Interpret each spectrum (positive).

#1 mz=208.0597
162.0541 100 C9H8NO2+ loss of CH2O2
190.0480 30
115.0356 23
163.0948 12
208.0611 10 precursor
163.0575 8
144.0434 8 C9H6NO+ loss of CH2O2 + H2O
112.0258 6
87.0460 5
121.0326 4
89.0586 4
103.0391 4
Assignment: Best ion formula, uncertain: C10H10NO4+. This scan alone may not settle the call. Retention time: 64 s.

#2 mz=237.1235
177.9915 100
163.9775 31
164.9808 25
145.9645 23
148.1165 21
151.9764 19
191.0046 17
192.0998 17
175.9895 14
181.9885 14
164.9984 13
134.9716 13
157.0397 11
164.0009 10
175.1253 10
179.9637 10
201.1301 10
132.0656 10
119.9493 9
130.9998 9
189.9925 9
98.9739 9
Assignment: Best ion formula, uncertain: C12H17N2O3+. This scan alone may not settle the call. Some main peaks are unassigned, so the spectrum may be mixed. Retention time: 81 s.

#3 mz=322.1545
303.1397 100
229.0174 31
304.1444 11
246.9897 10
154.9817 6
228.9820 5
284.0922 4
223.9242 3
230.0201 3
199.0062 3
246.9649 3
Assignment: Best ion formula, uncertain: C19H20N3O2+. This scan alone may not settle the call. Retention time: 122 s.

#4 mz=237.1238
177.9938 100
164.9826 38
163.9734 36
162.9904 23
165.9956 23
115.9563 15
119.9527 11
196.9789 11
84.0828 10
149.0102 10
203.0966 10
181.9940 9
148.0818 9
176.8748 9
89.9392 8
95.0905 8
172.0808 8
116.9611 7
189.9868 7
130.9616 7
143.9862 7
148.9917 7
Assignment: Best ion formula, uncertain: C12H17N2O3+. This scan alone may not settle the call. Some main peaks are unassigned, so the spectrum may be mixed. Retention time: 90 s.

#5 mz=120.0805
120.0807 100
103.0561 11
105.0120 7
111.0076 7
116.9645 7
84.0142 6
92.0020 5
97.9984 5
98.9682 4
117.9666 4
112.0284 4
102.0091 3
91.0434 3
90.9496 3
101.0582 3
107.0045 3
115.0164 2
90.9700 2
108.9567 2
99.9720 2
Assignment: Composition C8H10N+; not identified further. This scan alone may not settle the call. Retention time: 41 s.

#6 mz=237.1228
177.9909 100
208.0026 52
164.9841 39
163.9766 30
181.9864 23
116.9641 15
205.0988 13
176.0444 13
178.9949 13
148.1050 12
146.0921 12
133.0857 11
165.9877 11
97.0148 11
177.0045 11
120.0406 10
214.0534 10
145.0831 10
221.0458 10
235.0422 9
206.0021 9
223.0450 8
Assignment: Best ion formula, uncertain: C12H17N2O3+. This scan alone may not settle the call. Some main peaks are unassigned, so the spectrum may be mixed. Retention time: 83 s.

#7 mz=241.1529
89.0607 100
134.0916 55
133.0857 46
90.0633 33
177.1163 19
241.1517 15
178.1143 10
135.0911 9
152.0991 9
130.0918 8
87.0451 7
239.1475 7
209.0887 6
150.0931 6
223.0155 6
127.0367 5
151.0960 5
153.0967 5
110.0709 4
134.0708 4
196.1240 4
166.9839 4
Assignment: Best ion formula, uncertain: C12H21N2O3+. This scan alone may not settle the call. Retention time: 116 s.

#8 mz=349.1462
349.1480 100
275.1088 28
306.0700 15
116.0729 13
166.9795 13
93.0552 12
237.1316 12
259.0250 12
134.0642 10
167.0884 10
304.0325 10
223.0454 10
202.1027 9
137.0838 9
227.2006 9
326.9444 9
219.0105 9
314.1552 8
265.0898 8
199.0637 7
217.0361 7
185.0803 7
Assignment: Small ions: 93.0552 C3H9O3+. Retention time: 119 s.

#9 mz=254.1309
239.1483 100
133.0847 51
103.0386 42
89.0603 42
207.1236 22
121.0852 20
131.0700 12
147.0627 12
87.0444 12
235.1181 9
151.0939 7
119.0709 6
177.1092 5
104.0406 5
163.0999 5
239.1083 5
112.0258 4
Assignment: Unassigned. Retention time: 114 s.

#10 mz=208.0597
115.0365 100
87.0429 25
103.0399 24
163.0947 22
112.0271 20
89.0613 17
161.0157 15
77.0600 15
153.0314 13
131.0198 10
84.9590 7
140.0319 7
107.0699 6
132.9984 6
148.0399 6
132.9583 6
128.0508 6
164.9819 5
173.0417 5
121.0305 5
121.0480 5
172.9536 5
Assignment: Composition C10H10NO4+; not identified further. This scan alone may not settle the call. Some main peaks are unassigned, so the spectrum may be mixed. Retention time: 60 s.

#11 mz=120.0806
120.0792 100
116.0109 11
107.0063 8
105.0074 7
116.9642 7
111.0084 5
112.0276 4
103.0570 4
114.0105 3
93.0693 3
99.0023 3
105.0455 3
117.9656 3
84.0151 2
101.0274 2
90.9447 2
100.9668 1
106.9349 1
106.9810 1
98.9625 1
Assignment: Composition C8H10N+; not identified further. This scan alone may not settle the call. Retention time: 43 s.

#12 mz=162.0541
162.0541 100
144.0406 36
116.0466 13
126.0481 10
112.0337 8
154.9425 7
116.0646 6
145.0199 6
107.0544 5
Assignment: Composition C9H8NO2+; not identified further. This scan alone may not settle the call. Retention time: 64 s.

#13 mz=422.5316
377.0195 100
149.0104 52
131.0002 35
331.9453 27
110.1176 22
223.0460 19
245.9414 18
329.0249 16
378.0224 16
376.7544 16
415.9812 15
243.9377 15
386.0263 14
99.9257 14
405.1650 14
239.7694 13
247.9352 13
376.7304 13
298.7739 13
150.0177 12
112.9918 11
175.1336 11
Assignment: No annotation. Retention time: 72 s.

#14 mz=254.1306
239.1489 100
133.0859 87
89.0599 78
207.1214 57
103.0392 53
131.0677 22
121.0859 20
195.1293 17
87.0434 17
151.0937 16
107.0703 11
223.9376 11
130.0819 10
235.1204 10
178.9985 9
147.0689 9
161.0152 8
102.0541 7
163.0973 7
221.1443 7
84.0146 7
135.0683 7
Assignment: No annotation. Retention time: 113 s.

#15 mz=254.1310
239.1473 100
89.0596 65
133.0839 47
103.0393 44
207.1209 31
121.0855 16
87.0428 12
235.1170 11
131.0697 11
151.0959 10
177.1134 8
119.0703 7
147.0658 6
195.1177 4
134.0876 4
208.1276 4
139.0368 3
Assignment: No annotation. Retention time: 115 s.

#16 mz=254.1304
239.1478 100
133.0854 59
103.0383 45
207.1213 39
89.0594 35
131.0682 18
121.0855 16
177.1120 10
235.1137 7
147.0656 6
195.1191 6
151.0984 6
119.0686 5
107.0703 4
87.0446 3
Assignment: No annotation. Retention time: 117 s.

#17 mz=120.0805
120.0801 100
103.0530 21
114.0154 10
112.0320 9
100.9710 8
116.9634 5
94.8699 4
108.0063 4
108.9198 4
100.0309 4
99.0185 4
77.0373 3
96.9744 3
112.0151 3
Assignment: Composition C8H10N+; not identified further. This scan alone may not settle the call. Retention time: 42 s.

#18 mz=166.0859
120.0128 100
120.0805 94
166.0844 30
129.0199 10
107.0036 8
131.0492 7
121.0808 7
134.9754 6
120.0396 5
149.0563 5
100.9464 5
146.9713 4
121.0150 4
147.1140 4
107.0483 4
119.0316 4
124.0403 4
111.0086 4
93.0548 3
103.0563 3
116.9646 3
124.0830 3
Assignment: Likely formula C9H11NO2 ([M+H]+, ion C9H12NO2+). Retention time: 39 s.

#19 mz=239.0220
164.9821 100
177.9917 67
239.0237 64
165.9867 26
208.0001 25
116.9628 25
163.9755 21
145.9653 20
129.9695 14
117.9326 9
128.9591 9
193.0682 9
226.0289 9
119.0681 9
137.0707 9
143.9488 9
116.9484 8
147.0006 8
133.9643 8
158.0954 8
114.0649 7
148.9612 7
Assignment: Unknown. Retention time: 40 s.

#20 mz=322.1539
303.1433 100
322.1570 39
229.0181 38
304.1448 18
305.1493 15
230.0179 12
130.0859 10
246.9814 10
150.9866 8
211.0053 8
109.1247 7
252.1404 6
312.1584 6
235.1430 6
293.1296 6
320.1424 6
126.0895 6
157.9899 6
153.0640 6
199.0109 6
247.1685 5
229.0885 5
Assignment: Best ion formula, uncertain: C19H20N3O2+. This scan alone may not settle the call. Retention time: 121 s.

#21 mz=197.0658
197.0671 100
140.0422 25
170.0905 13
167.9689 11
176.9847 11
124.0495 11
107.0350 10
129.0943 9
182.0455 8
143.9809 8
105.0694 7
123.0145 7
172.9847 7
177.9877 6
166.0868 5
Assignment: Best ion formula, uncertain: C7H9N4O3+. This scan alone may not settle the call. Retention time: 100 s.

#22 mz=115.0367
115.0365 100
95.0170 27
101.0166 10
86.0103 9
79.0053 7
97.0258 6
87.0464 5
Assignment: Best ion formula, uncertain: C3H8NaO3+. Retention time: 33 s.

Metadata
Source: Homo sapiens
MS platform: maXis impact HD
Preparation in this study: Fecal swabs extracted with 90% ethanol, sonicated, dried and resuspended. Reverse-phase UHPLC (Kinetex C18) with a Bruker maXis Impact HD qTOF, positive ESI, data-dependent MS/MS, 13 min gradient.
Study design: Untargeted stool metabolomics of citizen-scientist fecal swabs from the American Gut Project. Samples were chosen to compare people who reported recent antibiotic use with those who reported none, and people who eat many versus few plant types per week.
Material: stool (fecal swab)
Extract: 90% ethanol-water
Method: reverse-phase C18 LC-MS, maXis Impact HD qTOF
Study: American Gut Phase 1 - Metabolomics
Keywords: human, stool, fecal, metabolome
